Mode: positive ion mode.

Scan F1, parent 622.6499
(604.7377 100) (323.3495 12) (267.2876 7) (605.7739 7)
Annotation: Best ion formula, uncertain: C41H84NO2+. RT = 65.0 min

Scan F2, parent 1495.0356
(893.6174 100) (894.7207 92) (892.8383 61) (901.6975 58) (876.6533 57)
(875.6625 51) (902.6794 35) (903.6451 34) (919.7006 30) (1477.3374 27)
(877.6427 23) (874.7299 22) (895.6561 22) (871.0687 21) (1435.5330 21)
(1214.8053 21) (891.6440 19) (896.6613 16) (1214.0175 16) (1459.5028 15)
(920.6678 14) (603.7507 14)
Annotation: Best ion formula, uncertain: C83H150NO17P2+. Much of the strong signal is not assigned to this ion. RT = 65.9 min

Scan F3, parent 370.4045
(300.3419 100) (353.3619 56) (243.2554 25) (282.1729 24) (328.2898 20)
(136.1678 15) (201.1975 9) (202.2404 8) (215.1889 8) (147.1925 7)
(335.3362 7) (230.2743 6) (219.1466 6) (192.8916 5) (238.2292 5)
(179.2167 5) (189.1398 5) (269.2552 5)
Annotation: Best ion formula, uncertain: C24H52NO+. Much of the strong signal is not assigned to this ion. RT = 65.9 min

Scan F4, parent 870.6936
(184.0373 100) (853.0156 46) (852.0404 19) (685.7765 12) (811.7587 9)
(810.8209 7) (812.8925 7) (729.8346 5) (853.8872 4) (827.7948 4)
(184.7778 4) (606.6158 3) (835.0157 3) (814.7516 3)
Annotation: Tentatively the lipid PC 42:2 (C50H96NO8P, [M+H]+). Estimated probability 0.58. RT = 66.3 min

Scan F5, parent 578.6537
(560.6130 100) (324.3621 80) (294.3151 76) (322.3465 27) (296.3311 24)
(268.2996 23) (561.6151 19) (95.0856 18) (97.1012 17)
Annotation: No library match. No formula scored well. Small ions: 97.1012 C7H13+, 95.0856 C7H11+. RT = 68.3 min

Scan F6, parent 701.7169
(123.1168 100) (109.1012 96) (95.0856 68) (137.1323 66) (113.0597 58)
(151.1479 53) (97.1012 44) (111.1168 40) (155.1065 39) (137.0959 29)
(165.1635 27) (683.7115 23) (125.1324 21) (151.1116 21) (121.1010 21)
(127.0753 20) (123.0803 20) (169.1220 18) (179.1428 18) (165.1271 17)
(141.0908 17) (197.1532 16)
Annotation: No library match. Formula candidates: C48H93O2+ (96% of fragment height). Assuming C48H93O2+: peaks explained: 123.1168 C9H15+, 109.1012 C8H13+. RT = 68.7 min

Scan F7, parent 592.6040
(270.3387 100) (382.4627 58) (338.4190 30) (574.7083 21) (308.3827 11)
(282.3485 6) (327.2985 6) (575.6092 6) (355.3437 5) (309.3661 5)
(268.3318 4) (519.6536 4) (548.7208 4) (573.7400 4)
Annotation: Best ion formula, uncertain: C39H78NO2+. This scan alone may not settle the call. RT = 69.4 min

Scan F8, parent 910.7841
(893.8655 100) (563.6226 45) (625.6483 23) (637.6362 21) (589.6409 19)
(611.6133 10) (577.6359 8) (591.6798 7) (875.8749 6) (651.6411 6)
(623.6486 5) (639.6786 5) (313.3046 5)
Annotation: Main product ions: 625.6483 C41H85O3+, 611.6133 C43H79O+, 591.6798 C42H87+. Best ion formula, uncertain: C58H104NO6+. RT = 69.7 min

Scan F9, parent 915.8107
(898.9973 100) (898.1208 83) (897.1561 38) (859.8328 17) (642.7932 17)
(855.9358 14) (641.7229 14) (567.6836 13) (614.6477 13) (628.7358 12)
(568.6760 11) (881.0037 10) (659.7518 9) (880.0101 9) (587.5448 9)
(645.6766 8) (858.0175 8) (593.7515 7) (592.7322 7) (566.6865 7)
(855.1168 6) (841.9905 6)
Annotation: Best ion formula, uncertain: C57H107N2O6+. This ion alone may not settle the call. RT = 70.3 min

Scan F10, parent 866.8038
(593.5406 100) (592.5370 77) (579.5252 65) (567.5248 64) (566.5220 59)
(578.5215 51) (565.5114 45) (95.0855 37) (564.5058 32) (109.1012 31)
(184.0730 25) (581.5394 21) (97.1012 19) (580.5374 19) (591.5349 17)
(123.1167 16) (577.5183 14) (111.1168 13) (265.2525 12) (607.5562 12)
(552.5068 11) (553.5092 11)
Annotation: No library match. No formula scored well. Small ions: 123.1167 C9H15+, 111.1168 C8H15+, 109.1012 C8H13+, 97.1012 C7H13+, 95.0855 C7H11+. RT = 71.2 min

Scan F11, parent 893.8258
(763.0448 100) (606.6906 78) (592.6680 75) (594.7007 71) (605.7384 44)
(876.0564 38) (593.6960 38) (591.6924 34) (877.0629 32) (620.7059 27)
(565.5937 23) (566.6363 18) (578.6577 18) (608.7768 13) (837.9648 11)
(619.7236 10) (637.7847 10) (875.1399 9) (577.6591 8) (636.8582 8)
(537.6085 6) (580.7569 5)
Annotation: Best ion formula, uncertain: C55H109N2O6+. This ion alone may not settle the call. RT = 71.6 min

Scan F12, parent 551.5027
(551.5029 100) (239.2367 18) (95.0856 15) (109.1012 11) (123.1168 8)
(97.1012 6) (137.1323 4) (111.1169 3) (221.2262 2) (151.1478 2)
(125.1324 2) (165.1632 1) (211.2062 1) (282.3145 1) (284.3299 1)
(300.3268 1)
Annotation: Fragment formulas: 239.2367 C16H31O+, 109.1012 C8H13+, 95.0856 C7H11+. The ion is C35H67O4+. Class: Glycerolipids. Estimated probability 1.00. RT = 71.6 min

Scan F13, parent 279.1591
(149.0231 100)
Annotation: [M+H]+ of C16H22O4; a weak lead is Dibutyl phthalate, CCCCOC(=O)c1ccccc1C(=O)OCCCC or something close to it. Class: Benzene and substituted derivatives. Estimated probability 0.52. RT = 73.0 min.
Structure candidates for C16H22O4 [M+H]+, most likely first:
- Dibutyl phthalate, CCCCOC(=O)c1ccccc1C(=O)OCCCC: 0.52
- Diisobutyl phthalate, CC(C)COC(=O)c1ccccc1C(=O)OCC(C)C: 0.07
- MEHP, CCCCC(CC)COC(=O)c1ccccc1C(=O)O: 0.05
- not listed: 0.36

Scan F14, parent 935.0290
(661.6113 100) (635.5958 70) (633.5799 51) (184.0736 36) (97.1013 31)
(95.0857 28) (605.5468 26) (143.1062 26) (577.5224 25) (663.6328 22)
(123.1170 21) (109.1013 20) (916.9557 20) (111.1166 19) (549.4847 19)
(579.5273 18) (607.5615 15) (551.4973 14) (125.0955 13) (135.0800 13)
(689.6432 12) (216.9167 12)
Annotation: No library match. No formula scored well. Small ions: 123.1170 C9H15+, 111.1166 C8H15+, 109.1013 C8H13+, 97.1013 C7H13+, 95.0857 C7H11+. RT = 73.4 min

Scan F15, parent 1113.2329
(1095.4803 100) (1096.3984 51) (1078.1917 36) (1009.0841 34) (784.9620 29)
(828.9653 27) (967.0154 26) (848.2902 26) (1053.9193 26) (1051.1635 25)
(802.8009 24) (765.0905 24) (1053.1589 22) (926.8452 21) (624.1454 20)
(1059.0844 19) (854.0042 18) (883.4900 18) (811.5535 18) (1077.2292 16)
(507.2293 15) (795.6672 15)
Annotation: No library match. No formula scored well. Precursor loses H2O + NH3 to 1078.1917. RT = 78.5 min

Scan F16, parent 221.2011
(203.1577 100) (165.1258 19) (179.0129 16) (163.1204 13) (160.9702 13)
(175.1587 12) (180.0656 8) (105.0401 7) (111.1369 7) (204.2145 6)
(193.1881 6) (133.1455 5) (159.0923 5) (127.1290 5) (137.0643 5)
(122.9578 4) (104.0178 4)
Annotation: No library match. No formula scored well. Precursor loses C2H6O to 175.1587. RT = 89.6 min

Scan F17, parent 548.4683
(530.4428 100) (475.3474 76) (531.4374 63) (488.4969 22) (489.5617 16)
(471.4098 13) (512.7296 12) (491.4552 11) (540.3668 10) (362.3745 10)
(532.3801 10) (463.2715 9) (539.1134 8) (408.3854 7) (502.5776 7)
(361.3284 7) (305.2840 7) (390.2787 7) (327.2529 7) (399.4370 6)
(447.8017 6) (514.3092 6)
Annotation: Best ion formula, uncertain: C34H62NO4+. RT = 89.8 min

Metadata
Species: Homo sapiens
Acquired on: LTQ Orbitrap Velos
Sample: material: primary lung fibroblasts; treatment: icMERS-CoV infection; method: lipidomics LC-MS/MS, HSST3 column, positive mode; time: 48 h
Dataset: Primary human fibroblasts Lipidome response to an icMERS coronavirus (GNPS)
MassIVE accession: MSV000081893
